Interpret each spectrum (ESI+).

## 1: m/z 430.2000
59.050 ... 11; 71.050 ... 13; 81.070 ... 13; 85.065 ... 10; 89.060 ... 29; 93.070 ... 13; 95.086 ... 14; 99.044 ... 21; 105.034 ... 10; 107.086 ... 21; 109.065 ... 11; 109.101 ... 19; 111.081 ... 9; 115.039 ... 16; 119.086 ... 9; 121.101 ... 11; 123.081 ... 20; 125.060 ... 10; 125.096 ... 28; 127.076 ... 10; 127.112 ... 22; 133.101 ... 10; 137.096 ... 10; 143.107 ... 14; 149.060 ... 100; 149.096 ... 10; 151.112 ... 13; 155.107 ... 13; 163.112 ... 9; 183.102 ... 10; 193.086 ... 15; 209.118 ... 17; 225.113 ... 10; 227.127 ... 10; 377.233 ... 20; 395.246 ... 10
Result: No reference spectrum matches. Formula candidates: C27H28NO4+, score 0.25. Small ions: 119.086 C9H11+, 115.039 C5H7O3+, 109.101 C8H13+, 107.086 C8H11+, 95.086 C7H11+, 93.070 C7H9+, 89.060 C4H9O2+, 81.070 C6H9+, 59.050 C3H7O+. Commonly read as 89.060 (polyethylene glycol unit), though other structures fit. Elutes at 181 s.

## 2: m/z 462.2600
55.055 ... 18 (C4H7+); 59.050 ... 37 (C3H7O+); 71.050 ... 22 (C4H7O+); 81.070 ... 34 (C6H9+); 83.049 ... 40 (C5H7O+); 85.065 ... 17 (C5H9O+); 93.070 ... 31 (C7H9+); 95.049 ... 19 (C6H7O+); 95.086 ... 46 (C7H11+); 97.065 ... 18 (C6H9O+); 97.101 ... 29 (C7H13+); 99.044 ... 40 (C5H7O2+); 107.086 ... 38 (C8H11+); 109.065 ... 23 (C7H9O+); 109.101 ... 25 (C8H13+); 119.086 ... 35 (C9H11+); 121.101 ... 29; 123.081 ... 61; 125.096 ... 65; 135.081 ... 17; 137.096 ... 50 (C9H13O+); 139.112 ... 32 (C9H15O+); 141.091 ... 20 (C8H13O2+); 143.107 ... 20 (C8H15O2+); 149.096 ... 19; 153.091 ... 25 (C9H13O2+); 155.107 ... 17 (C9H15O2+); 165.091 ... 18 (C10H13O2+); 189.113 ... 22 (C9H17O4+); 203.128 ... 26 (C10H19O4+); 227.128 ... 52 (C12H19O4+); 239.128 ... 65 (C13H19O4+); 241.144 ... 100 (C13H21O4+); 245.138 ... 28; 257.138 ... 28; 427.231 ... 54
Result: Ion formula probably C22H37N3NaO6+. The call may need more than this one scan. Elutes at 184 s.

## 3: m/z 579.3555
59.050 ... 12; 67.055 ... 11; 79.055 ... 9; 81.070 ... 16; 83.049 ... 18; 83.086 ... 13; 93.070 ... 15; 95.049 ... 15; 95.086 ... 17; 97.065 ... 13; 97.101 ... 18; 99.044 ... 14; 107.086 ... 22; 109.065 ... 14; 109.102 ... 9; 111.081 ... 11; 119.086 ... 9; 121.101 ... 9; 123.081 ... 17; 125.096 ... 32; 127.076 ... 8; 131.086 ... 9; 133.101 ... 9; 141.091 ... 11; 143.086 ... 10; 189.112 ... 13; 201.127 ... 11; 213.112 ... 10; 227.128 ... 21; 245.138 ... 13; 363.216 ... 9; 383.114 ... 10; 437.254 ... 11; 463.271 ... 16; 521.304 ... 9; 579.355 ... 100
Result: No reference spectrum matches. Formula candidates: C32H51O9+, score 0.17. Small ions: 143.086 C11H11+, 131.086 C10H11+, 119.086 C9H11+, 109.102 C8H13+, 107.086 C8H11+, 97.101 C7H13+, 95.086 C7H11+, 93.070 C7H9+, 83.086 C6H11+, 81.070 C6H9+, 79.055 C6H7+, 67.055 C5H7+, 59.050 C3H7O+. Elutes at 187 s.

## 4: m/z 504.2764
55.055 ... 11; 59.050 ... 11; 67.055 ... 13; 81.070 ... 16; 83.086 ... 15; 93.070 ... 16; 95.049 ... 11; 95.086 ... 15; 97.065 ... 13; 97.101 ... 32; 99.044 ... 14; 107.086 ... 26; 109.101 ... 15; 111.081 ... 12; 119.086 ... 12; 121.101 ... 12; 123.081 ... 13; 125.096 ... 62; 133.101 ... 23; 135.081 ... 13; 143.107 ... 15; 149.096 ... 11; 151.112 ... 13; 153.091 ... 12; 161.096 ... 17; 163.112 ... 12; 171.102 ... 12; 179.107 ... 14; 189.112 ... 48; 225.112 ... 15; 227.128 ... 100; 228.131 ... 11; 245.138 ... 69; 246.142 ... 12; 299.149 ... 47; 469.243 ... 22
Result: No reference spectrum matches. Formula candidates: C28H42NO5S+, score 0.34. Small ions: 119.086 C9H11+, 109.101 C8H13+, 107.086 C8H11+, 97.101 C7H13+, 95.086 C7H11+, 93.070 C7H9+, 83.086 C6H11+, 81.070 C6H9+, 67.055 C5H7+, 59.050 C3H7O+, 55.055 C4H7+. Elutes at 188 s.

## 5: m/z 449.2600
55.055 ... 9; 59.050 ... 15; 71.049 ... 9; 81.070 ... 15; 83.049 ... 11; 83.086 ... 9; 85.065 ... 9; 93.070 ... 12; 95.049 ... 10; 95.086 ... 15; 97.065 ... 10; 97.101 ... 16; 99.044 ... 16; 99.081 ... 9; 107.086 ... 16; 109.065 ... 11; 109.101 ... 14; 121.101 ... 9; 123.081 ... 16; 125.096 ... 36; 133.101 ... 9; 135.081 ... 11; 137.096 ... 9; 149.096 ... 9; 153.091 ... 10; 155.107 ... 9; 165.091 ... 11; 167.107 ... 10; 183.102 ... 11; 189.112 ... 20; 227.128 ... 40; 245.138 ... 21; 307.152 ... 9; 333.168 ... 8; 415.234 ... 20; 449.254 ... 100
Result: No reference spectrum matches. Formula: undetermined. Small ions: 109.101 C8H13+, 107.086 C8H11+, 97.101 C7H13+, 95.086 C7H11+, 93.070 C7H9+, 83.086 C6H11+, 81.070 C6H9+, 59.050 C3H7O+, 55.055 C4H7+. Elutes at 185 s.

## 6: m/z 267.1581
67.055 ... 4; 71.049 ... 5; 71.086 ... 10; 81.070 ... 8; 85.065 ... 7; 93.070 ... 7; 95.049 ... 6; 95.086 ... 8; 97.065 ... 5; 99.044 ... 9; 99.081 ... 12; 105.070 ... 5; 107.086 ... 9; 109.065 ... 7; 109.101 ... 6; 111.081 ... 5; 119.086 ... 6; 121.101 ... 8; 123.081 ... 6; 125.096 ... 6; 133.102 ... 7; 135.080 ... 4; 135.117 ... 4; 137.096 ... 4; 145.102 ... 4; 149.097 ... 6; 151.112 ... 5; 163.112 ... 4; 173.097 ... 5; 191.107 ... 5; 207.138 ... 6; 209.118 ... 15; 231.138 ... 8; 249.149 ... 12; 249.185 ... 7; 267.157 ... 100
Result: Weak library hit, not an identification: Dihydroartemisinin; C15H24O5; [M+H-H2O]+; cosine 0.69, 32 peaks. Formula candidates: C15H23O4+, score 0.89. If C15H23O4+: assigned ions: 249.149 C15H21O3+, 231.138 C15H19O2+, 209.118 C12H17O3+, 207.138 C13H19O2+, 191.107 C12H15O2+, 173.097 C12H13O+, 163.112 C11H15O+, 151.112 C10H15O+, 145.102 C11H13+, 137.096 C9H13O+, 135.117 C10H15+, 119.086 C9H11+, 111.081 C7H11O+, 109.101 C8H13+, 109.065 C7H9O+, 107.086 C8H11+, 105.070 C8H9+, 99.081 C6H11O+, 99.044 C5H7O2+, 97.065 C6H9O+, 95.086 C7H11+, 95.049 C6H7O+, 93.070 C7H9+, 85.065 C5H9O+, 81.070 C6H9+, 71.086 C5H11+, 71.049 C4H7O+, 67.055 C5H7+. Precursor loses H2O to 249.149, 2 H2O to 231.138, C2H4O2 to 207.138, C5H8O4 to 135.117. Elutes at 182 s.

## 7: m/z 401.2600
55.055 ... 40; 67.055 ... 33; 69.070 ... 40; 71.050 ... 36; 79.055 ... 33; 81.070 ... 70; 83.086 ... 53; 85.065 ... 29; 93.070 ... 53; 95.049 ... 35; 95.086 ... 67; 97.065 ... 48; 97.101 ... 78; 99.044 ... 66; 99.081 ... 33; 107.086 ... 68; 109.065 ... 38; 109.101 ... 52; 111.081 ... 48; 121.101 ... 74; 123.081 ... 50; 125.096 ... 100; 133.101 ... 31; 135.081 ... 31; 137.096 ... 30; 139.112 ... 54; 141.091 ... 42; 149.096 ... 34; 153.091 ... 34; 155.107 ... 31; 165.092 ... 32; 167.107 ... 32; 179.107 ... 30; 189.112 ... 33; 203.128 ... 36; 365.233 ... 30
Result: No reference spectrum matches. Formula: undetermined. Small ions: 109.101 C8H13+, 107.086 C8H11+, 97.101 C7H13+, 95.086 C7H11+, 93.070 C7H9+, 83.086 C6H11+, 81.070 C6H9+, 79.055 C6H7+, 69.070 C5H9+, 67.055 C5H7+, 55.055 C4H7+. Elutes at 186 s.

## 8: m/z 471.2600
55.055 ... 18 (C4H7+); 67.055 ... 15 (C5H7+); 69.070 ... 15 (C5H9+); 79.054 ... 20 (C6H7+); 81.070 ... 25 (C6H9+); 83.086 ... 21 (C6H11+); 93.070 ... 30 (C7H9+); 95.086 ... 22 (C7H11+); 97.065 ... 14 (C6H9O+); 97.101 ... 64 (C7H13+); 99.044 ... 24 (C5H7O2+); 107.086 ... 40 (C8H11+); 109.065 ... 17 (C7H9O+); 109.101 ... 15 (C8H13+); 119.086 ... 19 (C9H11+); 121.101 ... 73; 125.060 ... 15 (C7H9O2+); 125.096 ... 84; 135.081 ... 15; 135.117 ... 26 (C10H15+); 139.112 ... 38 (C9H15O+); 145.101 ... 23 (C11H13+); 149.096 ... 14; 153.091 ... 17 (C9H13O2+); 163.112 ... 46 (C11H15O+); 181.122 ... 19 (C11H17O2+); 183.102 ... 14 (C10H15O3+); 189.112 ... 36 (C9H17O4+); 209.118 ... 18 (C12H17O3+); 227.059 ... 20; 227.128 ... 100 (C12H19O4+); 245.070 ... 59; 245.138 ... 65 (C12H21O5+); 263.080 ... 23; 301.095 ... 30; 471.259 ... 35 (C24H39O9+ precursor)
Result: Ion C24H39O9+, likely [M+H]+ of C24H38O9; structure open. Elutes at 181 s.

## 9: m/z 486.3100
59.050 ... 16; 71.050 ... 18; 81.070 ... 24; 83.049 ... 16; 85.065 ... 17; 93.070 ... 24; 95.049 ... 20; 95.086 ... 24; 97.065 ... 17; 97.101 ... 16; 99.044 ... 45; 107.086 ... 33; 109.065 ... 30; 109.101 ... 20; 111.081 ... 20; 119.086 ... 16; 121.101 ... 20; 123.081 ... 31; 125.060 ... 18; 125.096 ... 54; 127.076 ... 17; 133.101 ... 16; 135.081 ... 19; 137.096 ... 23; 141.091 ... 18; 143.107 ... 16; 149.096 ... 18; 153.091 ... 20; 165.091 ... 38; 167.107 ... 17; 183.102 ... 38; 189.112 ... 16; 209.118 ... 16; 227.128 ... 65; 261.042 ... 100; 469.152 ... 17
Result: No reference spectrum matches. Formula: undetermined. Small ions: 119.086 C9H11+, 109.101 C8H13+, 107.086 C8H11+, 97.101 C7H13+, 95.086 C7H11+, 93.070 C7H9+, 81.070 C6H9+, 59.050 C3H7O+. Elutes at 182 s.

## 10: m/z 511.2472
59.050 ... 8 (C3H7O+); 71.050 ... 7 (C4H7O+); 81.070 ... 5 (C6H9+); 83.049 ... 6 (C5H7O+); 85.065 ... 6 (C5H9O+); 93.070 ... 8 (C7H9+); 95.049 ... 8 (C6H7O+); 95.086 ... 9 (C7H11+); 97.065 ... 6 (C6H9O+); 97.101 ... 6 (C7H13+); 99.044 ... 12 (C5H7O2+); 107.086 ... 13 (C8H11+); 109.065 ... 8 (C7H9O+); 109.101 ... 6 (C8H13+); 119.086 ... 7 (C9H11+); 121.101 ... 6; 123.081 ... 8; 125.060 ... 5 (C7H9O2+); 125.096 ... 16; 127.075 ... 8 (C7H11O2+); 127.112 ... 5 (C8H15O+); 133.101 ... 7; 135.081 ... 8; 137.060 ... 11 (C8H9O2+); 143.107 ... 7 (C8H15O2+); 145.101 ... 6 (C11H13+); 149.096 ... 7; 153.091 ... 7 (C9H13O2+); 161.097 ... 5 (C11H13O+); 165.091 ... 7 (C10H13O2+); 167.107 ... 6 (C10H15O2+); 183.102 ... 9 (C10H15O3+); 267.121 ... 24 (C12H20NaO5+); 323.147 ... 8 (C15H24NaO6+); 429.206 ... 6; 511.250 ... 100 (C24H40NaO10+ precursor)
Result: Ion formula probably C24H40NaO10+. Elutes at 183 s.

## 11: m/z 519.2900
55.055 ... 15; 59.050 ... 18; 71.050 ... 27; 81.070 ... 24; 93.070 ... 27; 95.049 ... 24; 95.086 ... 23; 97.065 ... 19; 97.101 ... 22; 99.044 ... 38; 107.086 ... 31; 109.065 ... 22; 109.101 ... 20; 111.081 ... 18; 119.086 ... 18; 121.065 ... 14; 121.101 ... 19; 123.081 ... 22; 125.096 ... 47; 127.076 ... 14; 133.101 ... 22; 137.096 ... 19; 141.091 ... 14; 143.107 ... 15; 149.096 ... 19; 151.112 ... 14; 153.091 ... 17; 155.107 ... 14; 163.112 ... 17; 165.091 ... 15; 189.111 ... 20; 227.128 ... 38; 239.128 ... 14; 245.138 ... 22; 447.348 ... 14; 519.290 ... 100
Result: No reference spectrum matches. Formula: undetermined. Small ions: 119.086 C9H11+, 109.101 C8H13+, 107.086 C8H11+, 97.101 C7H13+, 95.086 C7H11+, 93.070 C7H9+, 81.070 C6H9+, 59.050 C3H7O+, 55.055 C4H7+. Elutes at 187 s.

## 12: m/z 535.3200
59.050 ... 19 (C3H7O+); 67.055 ... 14 (C5H7+); 71.050 ... 17 (C4H7O+); 81.070 ... 21 (C6H9+); 83.086 ... 20 (C6H11+); 85.065 ... 16 (C5H9O+); 93.070 ... 18 (C7H9+); 95.049 ... 17 (C6H7O+); 95.086 ... 22 (C7H11+); 97.065 ... 22 (C6H9O+); 97.101 ... 25 (C7H13+); 99.044 ... 21 (C5H7O2+); 107.086 ... 33 (C8H11+); 109.065 ... 23 (C7H9O+); 109.101 ... 19 (C8H13+); 111.081 ... 19 (C7H11O+); 121.101 ... 23; 123.081 ... 20; 125.096 ... 49; 133.101 ... 21; 135.081 ... 14; 137.096 ... 15 (C9H13O+); 141.091 ... 15 (C8H13O2+); 143.107 ... 16 (C8H15O2+); 145.102 ... 14 (C11H13+); 149.097 ... 17; 153.092 ... 14 (C9H13O2+); 163.112 ... 14 (C11H15O+); 165.090 ... 14 (C10H13O2+); 189.112 ... 19 (C9H17O4+); 213.112 ... 18 (C11H17O4+); 227.128 ... 37 (C12H19O4+); 245.138 ... 21; 309.166 ... 27; 447.349 ... 15 (C28H47O4+ (loss of CN2OS)); 535.317 ... 100 (C29H47N2O5S+ precursor)
Result: Ion formula probably C29H47N2O5S+. This ion alone may not settle the call. Elutes at 184 s.

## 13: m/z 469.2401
55.055 ... 7 (C4H7+); 71.050 ... 7 (C4H7O+); 81.070 ... 9 (C6H9+); 83.086 ... 7 (C6H11+); 93.070 ... 11 (C7H9+); 95.049 ... 8 (C6H7O+); 95.086 ... 11 (C7H11+); 97.065 ... 8 (C6H9O+); 97.101 ... 15 (C7H13+); 99.044 ... 15 (C5H7O2+); 107.086 ... 15 (C8H11+); 109.065 ... 10 (C7H9O+); 109.101 ... 8 (C8H13+); 111.081 ... 7 (C7H11O+); 119.086 ... 8 (C9H11+); 121.101 ... 9; 123.081 ... 12; 125.060 ... 7 (C7H9O2+); 125.096 ... 25; 127.076 ... 8 (C7H11O2+); 133.101 ... 12; 135.081 ... 8; 140.068 ... 9; 149.096 ... 8; 151.112 ... 6 (C10H15O+); 153.091 ... 9 (C9H13O2+); 161.096 ... 9 (C11H13O+); 165.091 ... 11 (C10H13O2+); 183.102 ... 12 (C10H15O3+); 189.112 ... 12 (C9H17O4+); 211.094 ... 16 (C9H16NaO4+); 225.111 ... 15 (C10H18NaO4+); 227.128 ... 8 (C12H19O4+); 267.120 ... 9 (C12H20NaO5+); 281.136 ... 13 (C13H22NaO5+); 469.240 ... 100 (C22H38NaO9+ precursor)
Result: Ion formula probably C22H38NaO9+. Elutes at 188 s.

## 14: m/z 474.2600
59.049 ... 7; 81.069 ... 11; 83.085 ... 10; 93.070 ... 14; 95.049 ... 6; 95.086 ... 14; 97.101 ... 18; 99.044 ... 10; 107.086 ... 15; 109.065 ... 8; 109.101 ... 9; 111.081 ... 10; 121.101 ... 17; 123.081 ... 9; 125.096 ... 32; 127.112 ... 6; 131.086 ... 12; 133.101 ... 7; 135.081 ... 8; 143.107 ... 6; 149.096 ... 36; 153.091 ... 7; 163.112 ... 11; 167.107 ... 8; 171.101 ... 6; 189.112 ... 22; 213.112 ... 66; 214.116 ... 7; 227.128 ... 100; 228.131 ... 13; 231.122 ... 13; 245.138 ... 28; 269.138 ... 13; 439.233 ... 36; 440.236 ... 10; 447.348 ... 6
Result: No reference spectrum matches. Formula: undetermined. Small ions: 131.086 C10H11+, 109.101 C8H13+, 107.086 C8H11+, 97.101 C7H13+, 95.086 C7H11+, 93.070 C7H9+, 83.085 C6H11+, 59.049 C3H7O+. Elutes at 188 s.

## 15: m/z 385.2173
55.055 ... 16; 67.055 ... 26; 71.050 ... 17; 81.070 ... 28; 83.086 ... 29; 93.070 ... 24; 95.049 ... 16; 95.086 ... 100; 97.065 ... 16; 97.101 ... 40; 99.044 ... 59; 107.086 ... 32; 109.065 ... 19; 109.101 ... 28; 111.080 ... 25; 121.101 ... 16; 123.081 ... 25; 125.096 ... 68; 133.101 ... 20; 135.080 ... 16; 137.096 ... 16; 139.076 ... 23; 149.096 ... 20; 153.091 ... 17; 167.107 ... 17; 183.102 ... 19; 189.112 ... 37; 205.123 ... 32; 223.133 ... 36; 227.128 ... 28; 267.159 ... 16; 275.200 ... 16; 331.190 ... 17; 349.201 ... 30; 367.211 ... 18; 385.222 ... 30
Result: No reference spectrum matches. Formula: undetermined. Small ions: 109.101 C8H13+, 107.086 C8H11+, 97.101 C7H13+, 95.086 C7H11+, 93.070 C7H9+, 83.086 C6H11+, 81.070 C6H9+, 67.055 C5H7+, 55.055 C4H7+. Elutes at 185 s.

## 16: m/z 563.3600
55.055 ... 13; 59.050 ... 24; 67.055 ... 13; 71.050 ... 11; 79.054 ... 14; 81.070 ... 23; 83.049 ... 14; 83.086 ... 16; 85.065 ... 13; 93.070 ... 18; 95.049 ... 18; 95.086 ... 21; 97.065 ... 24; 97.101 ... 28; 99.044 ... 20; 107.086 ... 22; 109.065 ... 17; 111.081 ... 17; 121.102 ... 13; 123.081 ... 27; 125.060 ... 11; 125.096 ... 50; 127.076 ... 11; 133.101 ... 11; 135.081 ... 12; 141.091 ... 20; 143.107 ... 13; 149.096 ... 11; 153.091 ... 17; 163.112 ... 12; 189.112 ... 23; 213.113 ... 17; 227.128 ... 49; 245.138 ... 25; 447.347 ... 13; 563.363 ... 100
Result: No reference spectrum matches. Formula candidates: C32H51O8+, score 0.26. Small ions: 107.086 C8H11+, 97.101 C7H13+, 95.086 C7H11+, 93.070 C7H9+, 83.086 C6H11+, 81.070 C6H9+, 79.054 C6H7+, 71.050 C4H7O+, 67.055 C5H7+, 59.050 C3H7O+, 55.055 C4H7+. Elutes at 186 s.

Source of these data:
Organism: Homo sapiens
Acquired on: Q Exactive
Sample metadata: method: C18 reverse phase, positive ESI, Q Exactive; extract: ethanol-water (9:1); time: day 3; material: colostrum
